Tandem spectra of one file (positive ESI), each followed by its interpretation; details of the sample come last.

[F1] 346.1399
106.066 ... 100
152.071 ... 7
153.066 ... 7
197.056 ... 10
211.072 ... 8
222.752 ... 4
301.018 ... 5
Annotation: Best ion formula, uncertain: C17H20N3O5+. Eluted at 180 s.
Peak assignments: 211.072 C9H11N2O4+ | 197.056 C8H9N2O4+ | 153.066 C7H9N2O2+ | 152.071 C8H10NO2+ | 106.066 C7H8N+

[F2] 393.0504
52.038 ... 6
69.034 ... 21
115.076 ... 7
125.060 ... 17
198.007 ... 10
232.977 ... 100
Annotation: C16H19Cl2O7+; most likely C16H18Cl2O7 as [M+H]+. No structure assigned. Eluted at 389 s.
Structure candidates for C16H20Cl2O8 [M+H-H2O]+, most likely first: CCc1c(Cl)c(O)c(Cl)c(O)c1C(=O)OC1C(C)OC(O)C(OC)C1O 0.09 | CCc1c(Cl)c(O)c(Cl)c(O)c1C(=O)OC1C(O)C(C)OC(O)C1OC 0.05 | something else 0.86
Peak assignments: 232.977 C9H7Cl2O3+ | 125.060 C7H9O2+ | 115.076 C6H11O2+ | 69.034 C4H5O+

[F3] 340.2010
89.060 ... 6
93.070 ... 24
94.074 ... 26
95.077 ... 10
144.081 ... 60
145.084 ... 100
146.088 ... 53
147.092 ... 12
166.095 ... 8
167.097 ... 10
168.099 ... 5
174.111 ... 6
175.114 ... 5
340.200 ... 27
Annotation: Fragments with one fitting formula: 144.081 C10H10N+, 93.070 C7H9+, 89.060 C4H9O2+. Eluted at 274 s.

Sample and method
Acquired on: Q Exactive HF
Preparation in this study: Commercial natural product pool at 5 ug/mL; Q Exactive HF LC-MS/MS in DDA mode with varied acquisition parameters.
Material: commercial natural products pool
Dose: 5 ug/mL
Method: DDA, Top 3
Data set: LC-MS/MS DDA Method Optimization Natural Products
Tags: Natural compounds, Parameters, DDA
